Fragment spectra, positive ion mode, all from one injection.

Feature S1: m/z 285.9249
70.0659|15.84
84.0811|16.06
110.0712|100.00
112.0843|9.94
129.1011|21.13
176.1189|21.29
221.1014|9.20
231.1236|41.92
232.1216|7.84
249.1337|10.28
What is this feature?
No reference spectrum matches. No formula scored well. By mass alone: 84.0811 C5H10N+, 70.0659 C4H8N+. Possible markers: 84.0811 (lysine or pipecolate immonium), 70.0659 (proline immonium). Retention time: 1.1 min.

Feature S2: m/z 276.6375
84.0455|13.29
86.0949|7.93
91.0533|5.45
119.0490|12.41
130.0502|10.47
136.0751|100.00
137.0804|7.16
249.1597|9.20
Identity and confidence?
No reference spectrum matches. No formula scored well. Retention time: 1.3 min.

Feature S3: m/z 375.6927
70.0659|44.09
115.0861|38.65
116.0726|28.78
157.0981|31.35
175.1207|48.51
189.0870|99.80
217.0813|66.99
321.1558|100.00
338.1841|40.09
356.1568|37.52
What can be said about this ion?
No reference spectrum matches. No formula scored well. By mass alone: 115.0861 C5H11N2O+, 70.0659 C4H8N+. Possible markers: 70.0659 (proline immonium). Retention time: 1.5 min.

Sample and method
Source given for the study: food metagenome
Mass spectrometer: maXis
Material: food and beverage
Extract: ethanol
Method: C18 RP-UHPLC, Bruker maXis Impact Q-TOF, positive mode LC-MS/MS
Data set: Global Foodomics dataset 3500
Tags: food
